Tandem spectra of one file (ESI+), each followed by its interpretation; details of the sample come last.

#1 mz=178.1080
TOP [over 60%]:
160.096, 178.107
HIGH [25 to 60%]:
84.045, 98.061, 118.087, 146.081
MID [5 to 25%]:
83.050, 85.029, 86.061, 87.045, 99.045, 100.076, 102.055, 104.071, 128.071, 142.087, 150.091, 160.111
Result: Ion C7H16NO4+, likely [M+H]+ of C7H15NO4; structure open. Class: Organooxygen compounds. Estimated probability 0.91. Observed at 0.6 min.
Peak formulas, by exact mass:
  83.050 C5H7O+
  84.045 C4H6NO+
  85.029 C4H5O2+
  86.061 C4H8NO+
  87.045 C4H7O2+
  98.061 C5H8NO+
  99.045 C5H7O2+
  100.076 C5H10NO+
  102.055 C4H8NO2+
  104.071 C4H10NO2+
  118.087 C5H12NO2+
  128.071 C6H10NO2+
  142.087 C7H12NO2+
  146.081 C6H12NO3+
  178.107 C7H16NO4+ (precursor)

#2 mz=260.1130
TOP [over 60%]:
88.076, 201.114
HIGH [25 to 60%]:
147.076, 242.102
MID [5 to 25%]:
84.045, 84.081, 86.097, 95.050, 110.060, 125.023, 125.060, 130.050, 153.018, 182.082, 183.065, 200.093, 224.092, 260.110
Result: Tentative composition C11H18NO6+. Estimated probability 0.75. Observed at 0.9 min.
Peak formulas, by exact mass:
  84.045 C4H6NO+
  84.081 C5H10N+
  86.097 C5H12N+
  88.076 C4H10NO+
  95.050 C6H7O+
  110.060 C6H8NO+
  125.023 C6H5O3+
  125.060 C7H9O2+
  130.050 C5H8NO3+
  182.082 C9H12NO3+
  183.065 C9H11O4+
  200.093 C9H14NO4+
  201.114 C10H17O4+
  224.092 C11H14NO4+

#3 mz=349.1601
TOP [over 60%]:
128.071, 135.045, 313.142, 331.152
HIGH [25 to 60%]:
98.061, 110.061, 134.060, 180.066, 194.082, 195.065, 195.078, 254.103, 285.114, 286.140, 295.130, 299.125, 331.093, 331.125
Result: Tentative composition C14H25N2O8+. Estimated probability 0.53. Observed at 0.9 min.
Peak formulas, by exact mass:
  98.061 C5H8NO+
  110.061 C6H8NO+
  128.071 C6H10NO2+
  134.060 C8H8NO+
  135.045 C8H7O2+
  180.066 C9H10NO3+
  254.103 C12H16NO5+
  295.130 C14H19N2O5+
  299.125 C13H19N2O6+

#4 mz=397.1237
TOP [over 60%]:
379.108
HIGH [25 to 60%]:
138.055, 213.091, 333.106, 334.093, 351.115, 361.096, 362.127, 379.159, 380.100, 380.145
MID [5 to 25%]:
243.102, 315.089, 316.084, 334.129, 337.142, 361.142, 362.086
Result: By mass alone: 138.055 C7H8NO2+. No formula scored well. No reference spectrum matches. Observed at 1.6 min.

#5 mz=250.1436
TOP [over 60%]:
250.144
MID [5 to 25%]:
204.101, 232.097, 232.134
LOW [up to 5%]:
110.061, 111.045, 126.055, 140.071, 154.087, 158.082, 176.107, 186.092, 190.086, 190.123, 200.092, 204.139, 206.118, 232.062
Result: Composition C14H20NO3+; not identified further. Estimated probability 0.95. Observed at 1.6 min.
Peak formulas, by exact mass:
  110.061 C6H8NO+
  111.045 C6H7O2+
  126.055 C6H8NO2+
  140.071 C7H10NO2+
  154.087 C8H12NO2+
  158.082 C7H12NO3+
  176.107 C11H14NO+
  186.092 C12H12NO+
  190.086 C11H12NO2+
  190.123 C12H16NO+
  204.139 C13H18NO+
  206.118 C12H16NO2+
  232.134 C14H18NO2+
  250.144 C14H20NO3+ (precursor)

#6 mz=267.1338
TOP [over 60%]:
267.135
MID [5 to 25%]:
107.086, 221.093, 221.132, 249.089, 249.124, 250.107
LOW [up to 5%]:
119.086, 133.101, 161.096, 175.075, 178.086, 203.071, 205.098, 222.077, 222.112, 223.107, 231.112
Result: Tentative composition C13H19N2O4+. Estimated probability 0.85. Observed at 1.7 min.
Peak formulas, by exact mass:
  107.086 C8H11+
  119.086 C9H11+
  133.101 C10H13+
  161.096 C11H13O+
  175.075 C11H11O2+
  178.086 C10H12NO2+
  203.071 C12H11O3+
  205.098 C11H13N2O2+
  221.093 C11H13N2O3+
  222.077 C11H12NO4+
  222.112 C12H16NO3+
  223.107 C11H15N2O3+
  249.124 C13H17N2O3+
  250.107 C13H16NO4+
  267.135 C13H19N2O4+ (precursor)

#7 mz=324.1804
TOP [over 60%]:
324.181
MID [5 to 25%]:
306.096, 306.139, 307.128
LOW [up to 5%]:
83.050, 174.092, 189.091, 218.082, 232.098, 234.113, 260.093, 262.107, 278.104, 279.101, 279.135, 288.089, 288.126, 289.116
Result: By mass alone: 83.050 C5H7O+. No formula scored well. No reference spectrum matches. Observed at 1.9 min.

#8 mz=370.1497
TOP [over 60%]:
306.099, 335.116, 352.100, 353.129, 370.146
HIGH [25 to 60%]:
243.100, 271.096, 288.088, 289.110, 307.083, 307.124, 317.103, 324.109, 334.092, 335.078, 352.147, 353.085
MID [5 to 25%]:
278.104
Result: Neutral losses: C2H6O to 324.109. No formula scored well. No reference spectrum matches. Observed at 2.0 min.

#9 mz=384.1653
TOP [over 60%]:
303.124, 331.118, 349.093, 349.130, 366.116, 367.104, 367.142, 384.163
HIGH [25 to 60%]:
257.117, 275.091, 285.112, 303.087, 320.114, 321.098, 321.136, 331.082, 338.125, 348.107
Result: Neutral losses: H2O + NH3 to 349.130, C2H6O to 338.125. No formula scored well. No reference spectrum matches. Observed at 2.9 min.

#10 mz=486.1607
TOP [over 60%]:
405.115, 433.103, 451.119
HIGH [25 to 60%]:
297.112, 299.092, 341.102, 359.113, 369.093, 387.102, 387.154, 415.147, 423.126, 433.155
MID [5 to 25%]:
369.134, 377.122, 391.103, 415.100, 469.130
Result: Composition C21H28NO12+; not identified further. Observed at 3.0 min.

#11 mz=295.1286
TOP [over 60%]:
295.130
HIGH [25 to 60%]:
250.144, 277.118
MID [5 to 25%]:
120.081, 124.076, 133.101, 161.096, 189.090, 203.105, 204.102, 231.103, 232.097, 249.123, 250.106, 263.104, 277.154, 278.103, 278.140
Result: [M+H]+ of C14H18N2O5; a weak lead is NC(=O)CCC(NC(Cc1ccccc1)C(=O)O)C(=O)O or something close to it. Estimated probability 0.54. Observed at 3.1 min.
Peak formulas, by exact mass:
  120.081 C8H10N+
  124.076 C7H10NO+
  133.101 C10H13+
  161.096 C11H13O+
  204.102 C12H14NO2+
  232.097 C13H14NO3+
  263.104 C13H15N2O4+
  277.118 C14H17N2O4+
  278.103 C14H16NO5+
  295.130 C14H19N2O5+ (precursor)
Possible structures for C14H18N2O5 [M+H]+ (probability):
  NC(=O)CCC(NC(Cc1ccccc1)C(=O)O)C(=O)O: 27%
  Glutamylphenylalanine, NC(CCC(=O)NC(Cc1ccccc1)C(=O)O)C(=O)O: 5%
  something else: 68%

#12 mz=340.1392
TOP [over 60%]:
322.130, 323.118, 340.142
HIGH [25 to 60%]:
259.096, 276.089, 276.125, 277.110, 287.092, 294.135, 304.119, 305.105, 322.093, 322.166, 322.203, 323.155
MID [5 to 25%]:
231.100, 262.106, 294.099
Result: Composition C16H22NO7+; not identified further. Observed at 3.1 min.

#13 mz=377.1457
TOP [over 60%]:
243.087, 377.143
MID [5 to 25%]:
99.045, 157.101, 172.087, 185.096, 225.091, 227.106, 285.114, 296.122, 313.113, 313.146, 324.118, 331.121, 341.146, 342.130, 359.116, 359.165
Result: By mass alone: 172.087 C10H10N3+, 99.045 C5H7O2+. Candidate ion formulas, none certain: C17H21N4O6+ (48% of fragment height). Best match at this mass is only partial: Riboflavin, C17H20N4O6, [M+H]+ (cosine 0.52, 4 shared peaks). Observed at 3.8 min.

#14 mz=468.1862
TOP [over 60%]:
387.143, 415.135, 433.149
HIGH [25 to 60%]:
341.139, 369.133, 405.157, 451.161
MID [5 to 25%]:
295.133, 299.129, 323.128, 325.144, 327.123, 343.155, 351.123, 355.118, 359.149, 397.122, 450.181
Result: Ion C22H30NO10+, likely [M+NH4]+ of C22H26O10; structure open. Estimated probability 0.89. Observed at 4.4 min.
Peak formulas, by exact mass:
  295.133 C19H19O3+
  299.129 C18H19O4+
  323.128 C20H19O4+
  325.144 C20H21O4+
  327.123 C19H19O5+
  341.139 C20H21O5+
  343.155 C20H23O5+
  351.123 C21H19O5+
  355.118 C20H19O6+
  359.149 C20H23O6+
  369.133 C21H21O6+
  387.143 C21H23O7+
  405.157 C21H25O8+
  433.149 C22H25O9+
  451.161 C22H27O10+

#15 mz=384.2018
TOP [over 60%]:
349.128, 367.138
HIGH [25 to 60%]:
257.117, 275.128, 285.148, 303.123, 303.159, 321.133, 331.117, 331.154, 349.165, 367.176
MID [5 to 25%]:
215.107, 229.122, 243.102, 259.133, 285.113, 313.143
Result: Ion C19H30NO7+, likely [M+NH4]+ of C19H26O7; structure open. Estimated probability 0.99. Observed at 5.1 min.
Peak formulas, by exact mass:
  257.117 C16H17O3+
  259.133 C16H19O3+
  275.128 C16H19O4+
  285.113 C17H17O4+
  285.148 C18H21O3+
  303.123 C17H19O5+
  303.159 C18H23O4+
  313.143 C19H21O4+
  321.133 C17H21O6+
  331.154 C19H23O5+
  349.165 C19H25O6+
  367.176 C19H27O7+

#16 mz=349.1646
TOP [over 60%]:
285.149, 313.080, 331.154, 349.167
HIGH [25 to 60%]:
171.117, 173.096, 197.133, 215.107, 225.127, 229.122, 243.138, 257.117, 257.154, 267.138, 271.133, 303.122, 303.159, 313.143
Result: Ion C19H25O6+, likely [M+H]+ of C19H24O6; structure open. Estimated probability 0.90. Observed at 5.8 min.
Peak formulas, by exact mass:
  171.117 C13H15+
  197.133 C15H17+
  215.107 C14H15O2+
  225.127 C16H17O+
  229.122 C15H17O2+
  243.138 C16H19O2+
  257.117 C16H17O3+
  257.154 C17H21O2+
  267.138 C18H19O2+
  271.133 C17H19O3+
  285.149 C18H21O3+
  303.159 C18H23O4+
  313.143 C19H21O4+
  331.154 C19H23O5+
  349.167 C19H25O6+ (precursor)

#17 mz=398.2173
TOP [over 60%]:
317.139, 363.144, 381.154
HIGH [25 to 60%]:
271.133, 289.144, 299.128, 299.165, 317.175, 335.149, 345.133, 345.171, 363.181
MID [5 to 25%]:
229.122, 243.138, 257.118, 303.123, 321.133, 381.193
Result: Ion C20H32NO7+, likely [M+NH4]+ of C20H28O7; structure open. Estimated probability 0.97. Observed at 5.9 min.
Peak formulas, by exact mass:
  271.133 C17H19O3+
  289.144 C17H21O4+
  299.128 C18H19O4+
  299.165 C19H23O3+
  303.123 C17H19O5+
  317.139 C18H21O5+
  317.175 C19H25O4+
  321.133 C17H21O6+
  335.149 C18H23O6+
  345.171 C20H25O5+
  363.181 C20H27O6+
  381.193 C20H29O7+

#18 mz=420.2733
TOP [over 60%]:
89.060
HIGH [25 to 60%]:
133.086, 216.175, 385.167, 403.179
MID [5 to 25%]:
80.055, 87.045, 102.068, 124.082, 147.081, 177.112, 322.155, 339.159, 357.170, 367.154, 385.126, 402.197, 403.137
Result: By mass alone: 133.086 C6H13O3+, 89.060 C4H9O2+, 87.045 C4H7O2+. Commonly read as 133.086 (polyethylene glycol unit), 89.060 (polyethylene glycol unit), though other structures fit. No formula scored well. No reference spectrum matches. Observed at 6.0 min.

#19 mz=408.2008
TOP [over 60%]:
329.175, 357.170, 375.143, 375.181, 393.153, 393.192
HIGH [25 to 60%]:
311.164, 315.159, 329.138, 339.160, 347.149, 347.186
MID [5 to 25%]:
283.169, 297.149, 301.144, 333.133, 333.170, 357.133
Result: Likely metal adduct ion. Estimated probability 0.80. Observed at 6.7 min.

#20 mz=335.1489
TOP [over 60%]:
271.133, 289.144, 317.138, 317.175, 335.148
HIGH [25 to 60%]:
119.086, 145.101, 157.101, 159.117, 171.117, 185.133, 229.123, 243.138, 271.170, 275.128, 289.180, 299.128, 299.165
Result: Ion C18H23O6+, likely [M+H]+ of C18H22O6; structure open. Estimated probability 0.73. Observed at 6.8 min.
Peak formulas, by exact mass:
  119.086 C9H11+
  159.117 C12H15+
  171.117 C13H15+
  185.133 C14H17+
  229.123 C15H17O2+
  243.138 C16H19O2+
  271.133 C17H19O3+
  275.128 C16H19O4+
  289.144 C17H21O4+
  299.128 C18H19O4+
  317.138 C18H21O5+
  335.148 C18H23O6+ (precursor)

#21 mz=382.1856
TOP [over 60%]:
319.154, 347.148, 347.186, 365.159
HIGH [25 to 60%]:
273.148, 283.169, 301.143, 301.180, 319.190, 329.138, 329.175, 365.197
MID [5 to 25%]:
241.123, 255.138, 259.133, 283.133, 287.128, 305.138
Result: Ion C19H28NO7+, likely [M+NH4]+ of C19H24O7; structure open. Observed at 6.9 min.

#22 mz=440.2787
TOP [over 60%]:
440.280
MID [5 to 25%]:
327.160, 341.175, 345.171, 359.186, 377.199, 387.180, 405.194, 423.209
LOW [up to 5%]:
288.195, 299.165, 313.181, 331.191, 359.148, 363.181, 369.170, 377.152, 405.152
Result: No formula scored well. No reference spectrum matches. Observed at 7.0 min.

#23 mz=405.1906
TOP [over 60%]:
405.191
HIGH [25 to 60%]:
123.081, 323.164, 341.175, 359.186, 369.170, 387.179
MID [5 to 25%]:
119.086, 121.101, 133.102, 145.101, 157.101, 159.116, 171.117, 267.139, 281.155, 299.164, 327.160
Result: Ion C22H29O7+, likely [M+H]+ of C22H28O7; structure open. Estimated probability 0.82. Observed at 7.0 min.
Peak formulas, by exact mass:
  119.086 C9H11+
  121.101 C9H13+
  123.081 C8H11O+
  133.102 C10H13+
  159.116 C12H15+
  171.117 C13H15+
  267.139 C18H19O2+
  281.155 C19H21O2+
  299.164 C19H23O3+
  323.164 C21H23O3+
  327.160 C20H23O4+
  341.175 C21H25O4+
  359.186 C21H27O5+
  369.170 C22H25O5+
  405.191 C22H29O7+ (precursor)

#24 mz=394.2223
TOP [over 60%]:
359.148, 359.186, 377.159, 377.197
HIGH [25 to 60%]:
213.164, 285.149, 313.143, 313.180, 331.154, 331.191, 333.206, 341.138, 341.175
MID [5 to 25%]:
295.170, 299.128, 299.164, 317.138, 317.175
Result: Ion C21H32NO6+, likely [M+NH4]+ of C21H28O6; structure open. Estimated probability 0.95. Observed at 7.2 min.
Peak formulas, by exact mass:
  213.164 C16H21+
  285.149 C18H21O3+
  295.170 C20H23O2+
  299.128 C18H19O4+
  299.164 C19H23O3+
  313.143 C19H21O4+
  313.180 C20H25O3+
  317.175 C19H25O4+
  331.154 C19H23O5+
  331.191 C20H27O4+
  333.206 C20H29O4+
  341.175 C21H25O4+
  359.186 C21H27O5+
  377.197 C21H29O6+

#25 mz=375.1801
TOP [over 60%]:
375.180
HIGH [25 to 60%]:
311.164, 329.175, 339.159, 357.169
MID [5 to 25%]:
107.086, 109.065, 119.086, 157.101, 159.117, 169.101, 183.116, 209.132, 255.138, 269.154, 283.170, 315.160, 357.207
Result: Composition C21H27O6+; not identified further. Estimated probability 1.00. Observed at 7.3 min.
Peak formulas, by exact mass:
  107.086 C8H11+
  109.065 C7H9O+
  119.086 C9H11+
  159.117 C12H15+
  169.101 C13H13+
  183.116 C14H15+
  209.132 C16H17+
  269.154 C18H21O2+
  283.170 C19H23O2+
  311.164 C20H23O3+
  315.160 C19H23O4+
  329.175 C20H25O4+
  339.159 C21H23O4+
  375.180 C21H27O6+ (precursor)

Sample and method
Source given for the study: environmental samples
Mass spectrometer: Q Exactive
Preparation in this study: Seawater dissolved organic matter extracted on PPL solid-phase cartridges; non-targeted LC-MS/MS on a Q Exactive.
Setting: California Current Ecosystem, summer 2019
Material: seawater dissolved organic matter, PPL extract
Extract: PPL solid-phase extraction
Dataset: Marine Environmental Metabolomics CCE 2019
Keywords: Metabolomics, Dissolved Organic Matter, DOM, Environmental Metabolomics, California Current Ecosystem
